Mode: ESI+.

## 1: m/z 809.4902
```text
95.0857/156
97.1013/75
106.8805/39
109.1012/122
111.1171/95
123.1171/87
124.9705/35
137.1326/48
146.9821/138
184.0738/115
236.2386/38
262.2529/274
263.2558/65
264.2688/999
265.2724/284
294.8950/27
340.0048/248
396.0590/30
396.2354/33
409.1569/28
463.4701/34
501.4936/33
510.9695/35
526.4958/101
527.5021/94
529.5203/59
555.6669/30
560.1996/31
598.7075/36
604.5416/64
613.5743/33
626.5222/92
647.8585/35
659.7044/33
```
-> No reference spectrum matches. No formula scored well. By mass alone: 123.1171 C9H15+, 111.1171 C8H15+, 109.1012 C8H13+, 97.1013 C7H13+, 95.0857 C7H11+. Retention time: 67.4 min.

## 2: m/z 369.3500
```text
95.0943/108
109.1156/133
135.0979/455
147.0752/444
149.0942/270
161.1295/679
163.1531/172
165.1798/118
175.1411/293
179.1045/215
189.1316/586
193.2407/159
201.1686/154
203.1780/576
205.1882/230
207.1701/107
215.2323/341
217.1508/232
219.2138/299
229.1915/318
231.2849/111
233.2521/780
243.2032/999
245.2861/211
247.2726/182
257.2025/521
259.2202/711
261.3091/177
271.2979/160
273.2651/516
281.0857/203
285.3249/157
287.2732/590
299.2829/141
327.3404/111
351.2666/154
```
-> The ion is C27H45+. A better scan would help confirm this. Much of the strong signal is not assigned to this ion. Retention time: 67.4 min.

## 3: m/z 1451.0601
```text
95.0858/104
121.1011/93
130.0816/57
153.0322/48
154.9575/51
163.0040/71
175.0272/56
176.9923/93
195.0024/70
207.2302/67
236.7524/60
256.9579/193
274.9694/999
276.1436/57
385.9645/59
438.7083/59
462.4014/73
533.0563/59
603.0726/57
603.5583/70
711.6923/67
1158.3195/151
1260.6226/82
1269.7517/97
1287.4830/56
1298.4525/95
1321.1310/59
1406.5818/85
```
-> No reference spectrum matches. No formula scored well. By mass alone: 121.1011 C9H13+, 95.0858 C7H11+. Retention time: 67.6 min.

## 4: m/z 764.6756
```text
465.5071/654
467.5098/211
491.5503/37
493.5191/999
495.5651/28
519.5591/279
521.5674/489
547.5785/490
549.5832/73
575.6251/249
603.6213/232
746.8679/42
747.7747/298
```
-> Best ion formula, uncertain: C47H90NO6+. Retention time: 67.8 min.

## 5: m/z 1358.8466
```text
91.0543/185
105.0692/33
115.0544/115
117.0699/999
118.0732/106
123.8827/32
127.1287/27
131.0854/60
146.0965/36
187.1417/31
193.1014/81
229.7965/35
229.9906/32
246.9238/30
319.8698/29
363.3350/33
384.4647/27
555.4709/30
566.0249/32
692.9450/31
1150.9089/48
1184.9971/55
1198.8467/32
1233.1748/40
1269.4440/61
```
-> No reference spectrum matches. No formula scored well. By mass alone: 131.0854 C10H11+, 117.0699 C9H9+, 115.0544 C9H7+, 91.0543 C7H7+. Possible markers: 91.0543 (benzyl or tropylium). Retention time: 67.8 min.

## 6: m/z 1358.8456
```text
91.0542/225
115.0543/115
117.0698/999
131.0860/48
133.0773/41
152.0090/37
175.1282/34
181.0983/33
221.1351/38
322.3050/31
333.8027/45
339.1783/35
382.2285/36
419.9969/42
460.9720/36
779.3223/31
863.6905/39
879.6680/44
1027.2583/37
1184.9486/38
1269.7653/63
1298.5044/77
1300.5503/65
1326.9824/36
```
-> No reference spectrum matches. No formula scored well. By mass alone: 117.0698 C9H9+, 115.0543 C9H7+, 91.0542 C7H7+. Possible markers: 91.0542 (benzyl or tropylium). Retention time: 67.9 min.

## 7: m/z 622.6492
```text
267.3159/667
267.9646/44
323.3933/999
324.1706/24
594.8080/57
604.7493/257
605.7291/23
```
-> Best ion formula, uncertain: C41H84NO2+. A better scan would help confirm this. Much of the strong signal is not assigned to this ion. Retention time: 67.9 min.

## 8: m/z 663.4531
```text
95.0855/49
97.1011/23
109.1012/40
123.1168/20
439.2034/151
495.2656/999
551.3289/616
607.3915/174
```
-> [M+H]+ of C42H63O4P, probably Tris(2,4-di-tert-butylphenyl)phosphate, CC(C)(C)c1ccc(OP(=O)(Oc2ccc(C(C)(C)C)cc2C(C)(C)C)Oc2ccc(C(C)(C)C)cc2C(C)(C)C)c(C(C)(C)C)c1. Likely class: Organic phosphoric acids and derivatives. Estimated probability 0.80. Retention time: 68.2 min.
Ranked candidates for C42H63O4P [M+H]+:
- Tris(2,4-di-tert-butylphenyl)phosphate, CC(C)(C)c1ccc(OP(=O)(Oc2ccc(C(C)(C)C)cc2C(C)(C)C)Oc2ccc(C(C)(C)C)cc2C(C)(C)C)c(C(C)(C)C)c1: 80%
- tris(3,5-ditert-butylphenyl) phosphate, CC(C)(C)c1cc(OP(=O)(Oc2cc(C(C)(C)C)cc(C(C)(C)C)c2)Oc2cc(C(C)(C)C)cc(C(C)(C)C)c2)cc(C(C)(C)C)c1: 4%
- other: 16%

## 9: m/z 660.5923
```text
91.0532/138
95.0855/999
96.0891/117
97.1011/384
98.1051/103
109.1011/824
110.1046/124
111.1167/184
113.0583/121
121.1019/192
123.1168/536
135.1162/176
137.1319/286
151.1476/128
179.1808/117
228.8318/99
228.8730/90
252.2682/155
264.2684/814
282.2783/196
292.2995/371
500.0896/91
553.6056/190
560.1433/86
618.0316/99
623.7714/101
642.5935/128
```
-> Best ion formula, uncertain: C42H78NO4+. Estimated probability 0.59. Retention time: 68.2 min.

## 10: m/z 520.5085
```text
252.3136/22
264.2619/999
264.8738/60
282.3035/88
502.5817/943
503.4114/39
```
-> The ion is C34H66NO2+. A better scan would help confirm this. Much of the strong signal is not assigned to this ion. Retention time: 68.4 min.

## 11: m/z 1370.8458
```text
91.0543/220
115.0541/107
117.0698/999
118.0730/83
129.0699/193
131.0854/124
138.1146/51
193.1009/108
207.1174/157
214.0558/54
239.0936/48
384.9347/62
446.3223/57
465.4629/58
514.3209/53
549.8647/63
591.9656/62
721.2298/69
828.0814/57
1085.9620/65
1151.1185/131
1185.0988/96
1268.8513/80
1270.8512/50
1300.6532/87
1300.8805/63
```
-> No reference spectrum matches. No formula scored well. By mass alone: 131.0854 C10H11+, 129.0699 C10H9+, 117.0698 C9H9+, 115.0541 C9H7+, 91.0543 C7H7+. Possible markers: 91.0543 (benzyl or tropylium). Retention time: 68.5 min.

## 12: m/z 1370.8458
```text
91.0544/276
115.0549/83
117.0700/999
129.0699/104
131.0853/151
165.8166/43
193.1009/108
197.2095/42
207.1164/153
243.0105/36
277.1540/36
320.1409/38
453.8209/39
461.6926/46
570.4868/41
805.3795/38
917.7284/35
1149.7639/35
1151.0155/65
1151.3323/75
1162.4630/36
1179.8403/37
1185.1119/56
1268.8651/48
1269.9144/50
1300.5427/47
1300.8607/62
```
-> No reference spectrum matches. No formula scored well. By mass alone: 131.0853 C10H11+, 129.0699 C10H9+, 117.0700 C9H9+, 115.0549 C9H7+, 91.0544 C7H7+. Possible markers: 91.0544 (benzyl or tropylium). Retention time: 68.5 min.

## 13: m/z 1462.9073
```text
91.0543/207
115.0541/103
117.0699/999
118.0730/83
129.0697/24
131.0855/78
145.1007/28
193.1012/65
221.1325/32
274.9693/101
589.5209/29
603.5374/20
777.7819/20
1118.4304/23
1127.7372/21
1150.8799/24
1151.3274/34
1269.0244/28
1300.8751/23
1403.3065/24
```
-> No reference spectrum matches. No formula scored well. By mass alone: 131.0855 C10H11+, 117.0699 C9H9+, 115.0541 C9H7+, 91.0543 C7H7+. Possible markers: 91.0543 (benzyl or tropylium). Retention time: 68.5 min.

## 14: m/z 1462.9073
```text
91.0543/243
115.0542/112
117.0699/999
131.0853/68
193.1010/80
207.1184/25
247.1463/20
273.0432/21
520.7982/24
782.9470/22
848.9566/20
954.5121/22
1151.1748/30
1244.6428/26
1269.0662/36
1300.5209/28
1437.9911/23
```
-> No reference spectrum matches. No formula scored well. By mass alone: 131.0853 C10H11+, 117.0699 C9H9+, 115.0542 C9H7+, 91.0543 C7H7+. Possible markers: 91.0543 (benzyl or tropylium). Retention time: 68.5 min.

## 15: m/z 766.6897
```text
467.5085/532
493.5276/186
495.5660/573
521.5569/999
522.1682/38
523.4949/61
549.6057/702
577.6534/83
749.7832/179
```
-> The ion is C47H92NO6+. A better scan would help confirm this. Retention time: 68.5 min.

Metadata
Sample origin: Homo sapiens
Acquired on: LTQ Orbitrap Velos
Method: lipidomics, positive mode, LC-MS/MS, LTQ Orbitrap Velos
Treatment: icMERS-CoV infection
Time: 36 h
Extract: MPLEx chloroform/methanol, lipid phase
Material: primary human airway epithelial cells
Title: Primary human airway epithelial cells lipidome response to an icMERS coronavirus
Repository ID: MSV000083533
